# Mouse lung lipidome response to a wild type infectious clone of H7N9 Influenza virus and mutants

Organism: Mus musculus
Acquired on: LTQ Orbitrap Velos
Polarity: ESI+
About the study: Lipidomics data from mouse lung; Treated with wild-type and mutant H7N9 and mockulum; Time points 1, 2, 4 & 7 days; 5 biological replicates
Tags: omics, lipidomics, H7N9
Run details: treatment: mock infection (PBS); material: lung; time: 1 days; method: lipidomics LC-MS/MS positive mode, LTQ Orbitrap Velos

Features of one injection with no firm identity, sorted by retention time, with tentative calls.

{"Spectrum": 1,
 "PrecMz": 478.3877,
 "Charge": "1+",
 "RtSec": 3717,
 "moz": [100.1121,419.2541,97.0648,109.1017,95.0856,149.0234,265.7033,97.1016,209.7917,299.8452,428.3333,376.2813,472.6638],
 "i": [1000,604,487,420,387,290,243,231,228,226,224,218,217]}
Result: Ion formula probably C29H52NO4+.
Peaks: m/z 95.0856 C7H11+; m/z 97.0648 C6H9O+; m/z 97.1016 C7H13+; m/z 100.1121 C6H14N+; m/z 109.1017 C8H13+; m/z 149.0234 C8H5O3+

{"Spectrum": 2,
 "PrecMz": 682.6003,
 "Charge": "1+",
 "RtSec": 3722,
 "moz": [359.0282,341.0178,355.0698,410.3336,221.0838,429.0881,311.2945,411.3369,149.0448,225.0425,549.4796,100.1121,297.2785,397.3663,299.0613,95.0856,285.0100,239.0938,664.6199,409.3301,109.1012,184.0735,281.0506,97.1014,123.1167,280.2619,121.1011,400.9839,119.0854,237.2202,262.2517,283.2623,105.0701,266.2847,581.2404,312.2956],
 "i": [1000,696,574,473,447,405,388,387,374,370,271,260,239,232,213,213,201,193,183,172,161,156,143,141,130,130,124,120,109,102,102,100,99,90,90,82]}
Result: Low-mass fragments fit 123.1167 C9H15+, 121.1011 C9H13+, 119.0854 C9H11+, 109.1012 C8H13+, 105.0701 C8H9+, 100.1121 C6H14N+, 97.1014 C7H13+, 95.0856 C7H11+.

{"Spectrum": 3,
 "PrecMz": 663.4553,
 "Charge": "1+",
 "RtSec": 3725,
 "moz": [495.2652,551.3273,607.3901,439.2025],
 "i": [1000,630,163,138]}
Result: Likely Tris(2,4-di-tert-butylphenyl)phosphate, CC(C)(C)c1ccc(OP(=O)(Oc2ccc(C(C)(C)C)cc2C(C)(C)C)Oc2ccc(C(C)(C)C)cc2C(C)(C)C)c(C(C)(C)C)c1 (C42H63O4P, [M+H]+). Class: Organic phosphoric acids and derivatives.
Peaks: m/z 439.2025 C26H32O4P+; m/z 495.2652 C30H40O4P+; m/z 551.3273 C34H48O4P+; m/z 607.3901 C38H56O4P+
Ranked candidates for C42H63O4P [M+H]+: Tris(2,4-di-tert-butylphenyl)phosphate, CC(C)(C)c1ccc(OP(=O)(Oc2ccc(C(C)(C)C)cc2C(C)(C)C)Oc2ccc(C(C)(C)C)cc2C(C)(C)C)c(C(C)(C)C)c1: 0.80; tris(3,5-ditert-butylphenyl) phosphate, CC(C)(C)c1cc(OP(=O)(Oc2cc(C(C)(C)C)cc(C(C)(C)C)c2)Oc2cc(C(C)(C)C)cc(C(C)(C)C)c2)cc(C(C)(C)C)c1: 0.04; something else: 0.16

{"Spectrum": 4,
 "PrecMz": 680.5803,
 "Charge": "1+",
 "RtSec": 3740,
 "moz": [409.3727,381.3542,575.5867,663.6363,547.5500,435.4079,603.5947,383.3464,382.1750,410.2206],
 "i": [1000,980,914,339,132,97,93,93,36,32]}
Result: Composition C41H78NO6+; not identified further. This scan alone may not settle the call.

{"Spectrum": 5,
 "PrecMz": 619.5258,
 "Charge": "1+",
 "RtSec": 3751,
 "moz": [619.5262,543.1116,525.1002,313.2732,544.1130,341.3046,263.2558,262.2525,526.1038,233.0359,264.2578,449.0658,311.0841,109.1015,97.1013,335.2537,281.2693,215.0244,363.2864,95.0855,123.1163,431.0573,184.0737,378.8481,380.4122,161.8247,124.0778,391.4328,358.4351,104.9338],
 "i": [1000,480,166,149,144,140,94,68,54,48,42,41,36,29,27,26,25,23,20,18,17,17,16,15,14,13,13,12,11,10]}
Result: Composition C37H72NaO5+; not identified further.

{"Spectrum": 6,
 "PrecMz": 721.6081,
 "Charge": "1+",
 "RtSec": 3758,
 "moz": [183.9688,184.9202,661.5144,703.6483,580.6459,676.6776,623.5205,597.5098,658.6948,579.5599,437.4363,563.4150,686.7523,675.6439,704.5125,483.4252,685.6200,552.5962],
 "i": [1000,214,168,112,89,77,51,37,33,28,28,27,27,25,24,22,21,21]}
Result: Ion formula probably C43H81N2O6+. This ion alone may not settle the call. Much of the strong signal is not assigned to this ion.

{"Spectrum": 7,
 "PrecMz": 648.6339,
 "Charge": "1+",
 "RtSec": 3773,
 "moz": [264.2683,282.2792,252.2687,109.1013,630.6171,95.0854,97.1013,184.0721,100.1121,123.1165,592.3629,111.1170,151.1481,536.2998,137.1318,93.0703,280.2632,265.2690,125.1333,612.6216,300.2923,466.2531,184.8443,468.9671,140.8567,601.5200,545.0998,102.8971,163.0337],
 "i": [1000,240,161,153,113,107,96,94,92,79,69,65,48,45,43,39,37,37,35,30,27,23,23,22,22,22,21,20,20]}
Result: Low-mass fragments fit 123.1165 C9H15+, 111.1170 C8H15+, 109.1013 C8H13+, 100.1121 C6H14N+, 97.1013 C7H13+, 95.0854 C7H11+.

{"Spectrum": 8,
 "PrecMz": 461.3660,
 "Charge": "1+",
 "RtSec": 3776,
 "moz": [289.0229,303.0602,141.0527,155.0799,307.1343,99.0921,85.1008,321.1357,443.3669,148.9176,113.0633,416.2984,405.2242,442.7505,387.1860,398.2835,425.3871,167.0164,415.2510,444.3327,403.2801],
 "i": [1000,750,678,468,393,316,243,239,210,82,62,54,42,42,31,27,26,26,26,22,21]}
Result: Low-mass fragments fit 99.0921 C5H11N2+, 85.1008 C6H13+.

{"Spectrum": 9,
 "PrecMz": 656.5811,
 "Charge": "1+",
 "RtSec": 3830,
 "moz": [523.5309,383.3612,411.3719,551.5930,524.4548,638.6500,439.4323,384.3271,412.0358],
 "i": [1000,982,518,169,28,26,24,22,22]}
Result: Ion formula probably C39H78NO6+.

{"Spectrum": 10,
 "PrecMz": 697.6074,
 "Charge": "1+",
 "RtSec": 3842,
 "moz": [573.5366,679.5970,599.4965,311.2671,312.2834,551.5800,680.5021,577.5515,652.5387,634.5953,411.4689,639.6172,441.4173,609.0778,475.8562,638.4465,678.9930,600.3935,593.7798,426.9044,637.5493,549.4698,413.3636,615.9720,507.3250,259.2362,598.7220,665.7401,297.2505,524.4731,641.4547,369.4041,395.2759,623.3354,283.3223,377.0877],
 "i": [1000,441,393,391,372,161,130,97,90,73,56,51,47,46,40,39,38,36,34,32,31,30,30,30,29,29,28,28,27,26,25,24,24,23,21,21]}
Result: Ion formula probably C41H81N2O6+. This ion alone may not settle the call.

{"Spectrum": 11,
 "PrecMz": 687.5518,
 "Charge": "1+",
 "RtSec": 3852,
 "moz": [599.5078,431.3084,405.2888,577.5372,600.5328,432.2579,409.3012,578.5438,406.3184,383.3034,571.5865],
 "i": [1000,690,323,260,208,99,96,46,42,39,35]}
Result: Composition C41H76NaO6+; not identified further. This scan alone may not settle the call.

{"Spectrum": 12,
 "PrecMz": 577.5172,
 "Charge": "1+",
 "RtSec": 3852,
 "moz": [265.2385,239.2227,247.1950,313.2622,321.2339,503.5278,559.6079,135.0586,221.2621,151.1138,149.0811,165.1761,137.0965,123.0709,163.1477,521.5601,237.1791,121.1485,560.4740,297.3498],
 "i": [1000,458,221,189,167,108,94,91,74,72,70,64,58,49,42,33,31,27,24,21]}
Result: Composition C37H69O4+; not identified further. This scan alone may not settle the call.

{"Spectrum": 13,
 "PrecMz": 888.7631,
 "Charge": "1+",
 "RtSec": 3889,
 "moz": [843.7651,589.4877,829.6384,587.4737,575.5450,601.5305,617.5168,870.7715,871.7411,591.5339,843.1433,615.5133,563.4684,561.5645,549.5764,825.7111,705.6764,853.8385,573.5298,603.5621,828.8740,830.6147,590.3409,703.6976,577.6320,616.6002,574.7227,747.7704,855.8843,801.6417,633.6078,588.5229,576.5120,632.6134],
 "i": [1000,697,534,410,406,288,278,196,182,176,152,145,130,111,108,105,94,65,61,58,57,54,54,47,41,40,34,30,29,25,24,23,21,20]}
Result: Ion formula probably C55H102NO7+.
Peaks: m/z 563.4684 C35H63O5+; m/z 591.5339 C38H71O4+; m/z 617.5168 C39H69O5+; m/z 703.6976 C47H91O3+; m/z 705.6764 C46H89O4+; m/z 843.7651 C54H101NO5+•; m/z 871.7411 C55H99O7+

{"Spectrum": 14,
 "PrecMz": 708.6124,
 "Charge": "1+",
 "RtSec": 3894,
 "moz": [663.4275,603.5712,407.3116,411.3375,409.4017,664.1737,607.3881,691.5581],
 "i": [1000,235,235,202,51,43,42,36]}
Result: Ion formula probably C43H82NO6+. Much of the strong signal is not assigned to this ion.

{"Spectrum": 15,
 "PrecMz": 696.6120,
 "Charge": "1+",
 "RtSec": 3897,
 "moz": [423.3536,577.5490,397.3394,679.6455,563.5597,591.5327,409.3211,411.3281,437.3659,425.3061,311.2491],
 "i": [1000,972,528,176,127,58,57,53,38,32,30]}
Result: Composition C42H82NO6+; not identified further. This scan alone may not settle the call.

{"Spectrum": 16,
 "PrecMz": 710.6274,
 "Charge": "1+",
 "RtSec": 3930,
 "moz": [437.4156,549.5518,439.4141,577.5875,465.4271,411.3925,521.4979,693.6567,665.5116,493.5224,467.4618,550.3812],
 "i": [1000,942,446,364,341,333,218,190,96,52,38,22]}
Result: Composition C43H84NO6+; not identified further. This scan alone may not settle the call.
